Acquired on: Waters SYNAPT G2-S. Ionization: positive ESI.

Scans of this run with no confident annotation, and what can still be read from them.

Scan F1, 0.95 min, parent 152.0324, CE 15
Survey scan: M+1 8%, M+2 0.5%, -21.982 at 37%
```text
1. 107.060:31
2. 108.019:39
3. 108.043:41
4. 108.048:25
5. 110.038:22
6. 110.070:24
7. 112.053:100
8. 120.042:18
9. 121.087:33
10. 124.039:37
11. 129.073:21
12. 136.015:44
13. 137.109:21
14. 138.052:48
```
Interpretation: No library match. No formula scored well. Mass differences fit CO to 124.039, CO2 to 108.043.

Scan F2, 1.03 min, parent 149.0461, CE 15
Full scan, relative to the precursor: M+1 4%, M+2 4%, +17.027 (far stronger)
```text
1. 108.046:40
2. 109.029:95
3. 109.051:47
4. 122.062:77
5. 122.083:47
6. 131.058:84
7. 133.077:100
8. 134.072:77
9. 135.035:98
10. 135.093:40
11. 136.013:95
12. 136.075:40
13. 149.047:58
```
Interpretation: Ion formula C6H5N4O+; adduct and structure open. This ion alone may not settle the call. Some main peaks are unassigned, so the spectrum may be mixed.

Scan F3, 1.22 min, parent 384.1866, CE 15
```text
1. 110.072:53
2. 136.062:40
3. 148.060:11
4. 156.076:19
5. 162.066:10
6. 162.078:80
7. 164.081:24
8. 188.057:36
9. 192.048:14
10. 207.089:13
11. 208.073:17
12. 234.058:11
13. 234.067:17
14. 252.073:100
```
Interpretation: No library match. No formula scored well. The spectrum may be mixed.

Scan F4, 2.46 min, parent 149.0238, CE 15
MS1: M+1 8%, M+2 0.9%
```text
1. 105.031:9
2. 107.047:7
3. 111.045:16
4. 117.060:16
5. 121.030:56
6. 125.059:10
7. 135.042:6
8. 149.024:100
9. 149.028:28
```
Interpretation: Best ion formula, uncertain: C8H5O3+.

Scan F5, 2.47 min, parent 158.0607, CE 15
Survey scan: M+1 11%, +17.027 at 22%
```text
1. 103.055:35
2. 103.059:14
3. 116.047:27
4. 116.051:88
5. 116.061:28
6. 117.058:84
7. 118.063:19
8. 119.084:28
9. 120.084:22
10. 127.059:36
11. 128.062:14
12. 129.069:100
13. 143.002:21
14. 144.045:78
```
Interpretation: Ion formula C10H8NO+; adduct and structure open. This scan alone may not settle the call.

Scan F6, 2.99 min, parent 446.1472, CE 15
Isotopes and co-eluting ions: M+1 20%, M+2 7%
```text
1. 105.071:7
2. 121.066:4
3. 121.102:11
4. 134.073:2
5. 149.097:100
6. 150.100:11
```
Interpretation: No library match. Candidate ion formulas, none certain: C21H25N3O6P+ (score 0.13, explains 96%). Small ions: 121.102 C9H13+, 105.071 C8H9+.

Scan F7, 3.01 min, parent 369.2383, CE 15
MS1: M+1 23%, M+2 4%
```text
1. 100.077:85 C5H10NO+
2. 107.087:78 C8H11+
3. 108.081:49 C7H10N+
4. 117.070:67 C9H9+
5. 135.045:54 C8H7O2+
6. 178.087:50 C10H12NO2+ (loss of C9H21NO3)
7. 193.121:100
8. 194.091:46
9. 216.034:48
10. 247.166:56 C11H23N2O4+ (loss of C8H10O)
11. 248.174:52
12. 273.061:51
13. 291.196:82 C18H27O3+ (loss of CH6N2O2)
14. 369.241:63 C19H33N2O5+ precursor
```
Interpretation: Best ion formula, uncertain: C19H33N2O5+. This scan alone may not settle the call. Confidence 0.88.

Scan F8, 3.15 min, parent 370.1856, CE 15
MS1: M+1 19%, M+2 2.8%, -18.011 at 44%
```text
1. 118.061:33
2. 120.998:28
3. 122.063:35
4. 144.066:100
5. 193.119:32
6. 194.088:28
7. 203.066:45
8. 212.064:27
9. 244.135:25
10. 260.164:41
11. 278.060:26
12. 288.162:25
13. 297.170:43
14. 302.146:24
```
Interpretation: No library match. No formula scored well. Small ions: 144.066 C6H10NO3+.

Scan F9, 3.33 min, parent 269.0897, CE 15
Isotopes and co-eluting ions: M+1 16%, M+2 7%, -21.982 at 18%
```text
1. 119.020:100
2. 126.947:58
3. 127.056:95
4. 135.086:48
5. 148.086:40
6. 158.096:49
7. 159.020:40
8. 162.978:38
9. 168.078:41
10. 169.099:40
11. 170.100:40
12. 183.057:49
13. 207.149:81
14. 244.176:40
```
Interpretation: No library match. No formula scored well. Small ions: 158.096 C11H12N+.

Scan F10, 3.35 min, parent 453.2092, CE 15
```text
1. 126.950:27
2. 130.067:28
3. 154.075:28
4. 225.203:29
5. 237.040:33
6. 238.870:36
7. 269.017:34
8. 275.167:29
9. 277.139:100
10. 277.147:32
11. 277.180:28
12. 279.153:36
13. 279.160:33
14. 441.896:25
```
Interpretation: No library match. No formula scored well. Mass differences fit C6H8O6 to 277.180.

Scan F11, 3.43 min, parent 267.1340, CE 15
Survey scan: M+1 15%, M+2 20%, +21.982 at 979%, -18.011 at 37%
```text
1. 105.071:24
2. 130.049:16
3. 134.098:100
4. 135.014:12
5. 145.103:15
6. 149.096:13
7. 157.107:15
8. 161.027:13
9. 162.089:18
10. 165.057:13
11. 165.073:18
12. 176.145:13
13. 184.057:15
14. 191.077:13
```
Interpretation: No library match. Candidate ion formulas, none certain: C13H19N2O4+ (score 0.17, explains 50%).

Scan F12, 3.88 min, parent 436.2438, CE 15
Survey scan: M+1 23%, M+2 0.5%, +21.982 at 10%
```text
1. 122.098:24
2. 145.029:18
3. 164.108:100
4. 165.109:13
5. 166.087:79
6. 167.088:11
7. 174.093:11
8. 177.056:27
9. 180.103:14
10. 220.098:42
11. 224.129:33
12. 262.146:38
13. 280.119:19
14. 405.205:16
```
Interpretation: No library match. No formula scored well. Mass differences fit CH5N to 405.205. Small ions: 122.098 C8H12N+.

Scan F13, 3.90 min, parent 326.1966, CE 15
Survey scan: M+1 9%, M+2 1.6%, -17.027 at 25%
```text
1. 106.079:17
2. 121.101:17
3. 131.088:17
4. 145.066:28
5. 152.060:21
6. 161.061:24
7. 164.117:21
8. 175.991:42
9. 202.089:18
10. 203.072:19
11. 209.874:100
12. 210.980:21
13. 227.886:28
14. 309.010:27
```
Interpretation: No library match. No formula scored well. Small ions: 121.101 C9H13+.

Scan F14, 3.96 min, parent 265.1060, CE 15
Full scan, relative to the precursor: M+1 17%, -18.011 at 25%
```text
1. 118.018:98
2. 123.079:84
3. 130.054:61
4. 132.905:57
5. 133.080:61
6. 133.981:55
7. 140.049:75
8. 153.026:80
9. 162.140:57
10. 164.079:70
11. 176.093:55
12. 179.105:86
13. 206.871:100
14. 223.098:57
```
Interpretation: Best ion formula, uncertain: C14H17O5+. This ion alone may not settle the call. Some main peaks are unassigned, so the spectrum may be mixed.

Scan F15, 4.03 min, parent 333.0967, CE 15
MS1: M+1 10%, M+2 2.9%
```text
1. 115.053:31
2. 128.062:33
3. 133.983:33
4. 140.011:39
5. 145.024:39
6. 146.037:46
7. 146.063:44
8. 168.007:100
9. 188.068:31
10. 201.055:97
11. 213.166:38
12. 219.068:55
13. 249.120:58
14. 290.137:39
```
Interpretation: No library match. No formula scored well. Mass differences fit C5H8O4 to 201.055.

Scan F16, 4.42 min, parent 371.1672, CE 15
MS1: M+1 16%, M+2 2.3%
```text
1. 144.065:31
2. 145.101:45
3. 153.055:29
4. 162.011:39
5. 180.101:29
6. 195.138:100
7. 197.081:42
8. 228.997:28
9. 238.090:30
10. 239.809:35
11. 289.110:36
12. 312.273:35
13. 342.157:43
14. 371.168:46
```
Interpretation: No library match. No formula scored well. Small ions: 145.101 C11H13+, 144.065 C6H10NO3+.

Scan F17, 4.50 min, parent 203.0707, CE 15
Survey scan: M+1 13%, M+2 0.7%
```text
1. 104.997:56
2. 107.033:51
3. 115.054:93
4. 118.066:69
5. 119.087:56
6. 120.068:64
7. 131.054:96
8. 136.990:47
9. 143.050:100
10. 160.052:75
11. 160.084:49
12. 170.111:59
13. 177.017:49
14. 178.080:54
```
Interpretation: Best ion formula, uncertain: C12H11O3+. Some main peaks are unassigned, so the spectrum may be mixed.

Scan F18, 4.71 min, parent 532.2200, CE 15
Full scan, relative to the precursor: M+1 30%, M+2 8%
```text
1. 217.159:100 C15H21O+
2. 218.163:19
3. 235.170:31 C15H23O2+
4. 236.173:6
```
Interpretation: Best ion formula, uncertain: C24H38NO10S+. Confidence 0.67.

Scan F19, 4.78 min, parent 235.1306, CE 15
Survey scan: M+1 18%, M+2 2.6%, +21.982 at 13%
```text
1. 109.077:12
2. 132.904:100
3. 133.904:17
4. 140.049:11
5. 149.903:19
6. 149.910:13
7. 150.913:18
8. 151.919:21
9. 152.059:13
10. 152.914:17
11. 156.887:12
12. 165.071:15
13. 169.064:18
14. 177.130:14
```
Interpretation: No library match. No formula scored well.

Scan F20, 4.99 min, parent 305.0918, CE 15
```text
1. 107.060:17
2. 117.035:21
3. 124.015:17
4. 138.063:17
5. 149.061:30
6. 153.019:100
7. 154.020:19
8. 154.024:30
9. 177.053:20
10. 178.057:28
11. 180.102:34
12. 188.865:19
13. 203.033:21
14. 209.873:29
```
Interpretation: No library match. Candidate ion formulas, none certain: C10H17N4O5S+ (score 0.14, explains 81%). The spectrum may be mixed.

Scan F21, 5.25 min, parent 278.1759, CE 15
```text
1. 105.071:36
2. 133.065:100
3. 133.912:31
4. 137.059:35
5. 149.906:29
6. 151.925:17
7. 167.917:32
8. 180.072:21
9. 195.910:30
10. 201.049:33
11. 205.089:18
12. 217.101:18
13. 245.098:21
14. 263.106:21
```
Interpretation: Best ion formula, uncertain: C16H24NO3+. Some main peaks are unassigned, so the spectrum may be mixed. The spectrum may be mixed.

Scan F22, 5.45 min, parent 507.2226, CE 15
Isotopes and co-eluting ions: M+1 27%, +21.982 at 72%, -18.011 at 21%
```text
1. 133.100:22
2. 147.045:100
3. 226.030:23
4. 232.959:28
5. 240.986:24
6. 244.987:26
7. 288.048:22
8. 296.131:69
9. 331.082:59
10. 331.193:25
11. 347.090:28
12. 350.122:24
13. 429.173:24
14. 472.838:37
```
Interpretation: Best ion formula, uncertain: C26H35O10+. This ion alone may not settle the call. Some main peaks are unassigned, so the spectrum may be mixed.

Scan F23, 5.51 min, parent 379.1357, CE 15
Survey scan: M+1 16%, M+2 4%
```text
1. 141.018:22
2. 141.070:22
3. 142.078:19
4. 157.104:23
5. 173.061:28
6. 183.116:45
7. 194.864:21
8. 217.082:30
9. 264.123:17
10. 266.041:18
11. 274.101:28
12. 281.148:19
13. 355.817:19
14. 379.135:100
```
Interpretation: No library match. No formula scored well. Mass differences fit C6H10O5 to 217.082. Small ions: 141.070 C11H9+.

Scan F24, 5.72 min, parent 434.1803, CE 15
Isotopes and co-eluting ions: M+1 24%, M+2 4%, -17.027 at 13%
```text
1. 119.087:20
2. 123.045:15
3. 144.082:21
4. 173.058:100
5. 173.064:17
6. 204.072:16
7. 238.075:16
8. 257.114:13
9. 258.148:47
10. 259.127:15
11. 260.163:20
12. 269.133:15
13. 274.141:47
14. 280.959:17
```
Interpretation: Best ion formula, uncertain: C22H28NO8+.

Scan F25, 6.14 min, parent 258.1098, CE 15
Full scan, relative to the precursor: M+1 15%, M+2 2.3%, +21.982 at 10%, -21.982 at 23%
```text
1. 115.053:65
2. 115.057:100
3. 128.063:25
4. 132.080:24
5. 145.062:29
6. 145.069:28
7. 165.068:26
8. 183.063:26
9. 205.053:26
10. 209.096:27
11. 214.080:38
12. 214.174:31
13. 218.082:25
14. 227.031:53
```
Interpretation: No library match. No formula scored well.

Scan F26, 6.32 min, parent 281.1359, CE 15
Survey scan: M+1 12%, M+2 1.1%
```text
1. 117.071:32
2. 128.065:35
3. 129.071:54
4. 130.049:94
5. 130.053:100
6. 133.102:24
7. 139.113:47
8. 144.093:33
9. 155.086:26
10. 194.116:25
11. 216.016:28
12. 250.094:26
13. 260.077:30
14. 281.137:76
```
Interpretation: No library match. No formula scored well. Mass differences fit CH5N to 250.094. Small ions: 155.086 C12H11+, 139.113 C9H15O+.

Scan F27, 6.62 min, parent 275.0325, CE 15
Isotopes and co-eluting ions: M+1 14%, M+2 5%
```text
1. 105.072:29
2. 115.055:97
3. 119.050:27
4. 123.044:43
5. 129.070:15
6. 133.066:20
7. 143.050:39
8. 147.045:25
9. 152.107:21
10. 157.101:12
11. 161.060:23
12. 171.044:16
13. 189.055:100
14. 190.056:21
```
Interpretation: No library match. No formula scored well. Small ions: 115.055 C9H7+.

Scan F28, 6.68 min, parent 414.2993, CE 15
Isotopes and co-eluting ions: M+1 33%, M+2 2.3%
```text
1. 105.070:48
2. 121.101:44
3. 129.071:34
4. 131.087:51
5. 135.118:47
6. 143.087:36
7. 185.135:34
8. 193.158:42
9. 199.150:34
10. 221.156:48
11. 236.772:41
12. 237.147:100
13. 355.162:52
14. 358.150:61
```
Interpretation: Ion formula C26H40NO3+; adduct and structure open. This scan alone may not settle the call.

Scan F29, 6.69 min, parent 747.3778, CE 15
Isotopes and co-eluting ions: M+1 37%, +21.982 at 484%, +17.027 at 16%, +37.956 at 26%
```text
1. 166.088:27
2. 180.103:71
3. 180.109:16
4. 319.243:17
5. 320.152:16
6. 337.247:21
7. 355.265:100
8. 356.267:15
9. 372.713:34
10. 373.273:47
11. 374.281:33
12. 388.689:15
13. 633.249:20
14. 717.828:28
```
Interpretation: Best ion formula, uncertain: C36H59O16+. This ion alone may not settle the call. Some main peaks are unassigned, so the spectrum may be mixed.
